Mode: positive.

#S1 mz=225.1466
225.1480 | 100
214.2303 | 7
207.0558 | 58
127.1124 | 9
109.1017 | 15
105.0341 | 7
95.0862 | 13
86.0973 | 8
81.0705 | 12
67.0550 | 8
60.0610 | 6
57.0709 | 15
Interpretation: Low-mass fragments fit 127.1124 C8H15O+. Elutes at 813 s.

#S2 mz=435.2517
435.2517 | 78 [C21H40O7P+ (precursor)]
299.2587 | 83 [C18H35O3+]
211.0375 | 15 [C6H12O6P+]
193.0269 | 19 [C6H10O5P+]
155.0108 | 100 [C3H8O5P+]
137.0002 | 99 [C3H6O4P+]
109.1017 | 14 [C8H13+]
98.9848 | 51 [H4O4P+]
97.1019 | 4 [C7H13+]
95.0862 | 29 [C7H11+]
85.1020 | 13 [C6H13+]
83.0864 | 13 [C6H11+]
81.0707 | 28 [C6H9+]
71.0864 | 18 [C5H11+]
69.0707 | 17 [C5H9+]
67.0550 | 9 [C5H7+]
57.0708 | 32 [C4H9+]
57.0344 | 24 [C3H5O+]
Interpretation: Tentatively the lipid LPG 15:0 (C21H43O9P, [M+H-2H2O]+). Elutes at 814 s.

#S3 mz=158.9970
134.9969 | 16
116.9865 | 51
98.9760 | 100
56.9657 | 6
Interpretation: Likely inorganic or metal-containing ion. Elutes at 815 s.

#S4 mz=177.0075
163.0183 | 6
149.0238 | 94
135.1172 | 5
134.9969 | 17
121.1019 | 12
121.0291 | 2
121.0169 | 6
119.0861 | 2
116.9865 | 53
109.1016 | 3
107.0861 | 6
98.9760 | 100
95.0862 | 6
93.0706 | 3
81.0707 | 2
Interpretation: Probably not a sample metabolite as such: calcium adduct ion, CaC4H9O5+. Elutes at 819 s.

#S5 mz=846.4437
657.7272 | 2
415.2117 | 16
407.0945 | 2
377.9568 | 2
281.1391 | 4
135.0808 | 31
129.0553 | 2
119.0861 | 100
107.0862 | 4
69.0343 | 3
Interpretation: Low-mass fragments fit 135.0808 C9H11O+, 119.0861 C9H11+. Elutes at 820 s.

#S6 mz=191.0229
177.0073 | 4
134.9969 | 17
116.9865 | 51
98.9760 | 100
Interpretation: Probably not a sample metabolite as such: calcium adduct ion, CaC5H11O5+. Elutes at 821 s.

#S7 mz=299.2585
299.2587 | 100 [C18H35O3+ (precursor)]
198.1575 | 4
123.1174 | 3 [C9H15+]
111.1175 | 2 [C8H15+]
109.1018 | 8 [C8H13+]
102.0556 | 8
97.1018 | 5 [C7H13+]
95.0863 | 12 [C7H11+]
85.1019 | 14 [C6H13+]
85.0485 | 2
84.0451 | 8
83.0863 | 5 [C6H11+]
81.0707 | 11 [C6H9+]
71.0864 | 18 [C5H11+]
69.0708 | 8 [C5H9+]
67.0551 | 4 [C5H7+]
57.0708 | 21 [C4H9+]
57.0344 | 7 [C3H5O+]
Interpretation: Probably MG 15:0, C18H36O4, as [M+H-H2O]+. Elutes at 822 s.

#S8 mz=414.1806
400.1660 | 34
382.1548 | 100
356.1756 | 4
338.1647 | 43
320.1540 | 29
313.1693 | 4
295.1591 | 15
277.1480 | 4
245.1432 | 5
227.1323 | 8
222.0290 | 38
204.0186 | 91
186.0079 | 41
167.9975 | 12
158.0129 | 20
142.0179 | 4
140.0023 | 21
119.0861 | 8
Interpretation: Precursor loses CH4O to 382.1548. Low-mass fragments fit 119.0861 C9H11+. Elutes at 822 s.

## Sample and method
Organism or sample type: Pseudomonas vranovensis
Mass spectrometer: Q Exactive
Preparation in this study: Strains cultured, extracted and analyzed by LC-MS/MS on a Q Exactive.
This injection: strain: T-26
Study: Tiny Earth JGI strains Batch 1
Keywords: Tiny Earth, JGI, Antibiotic Discovery
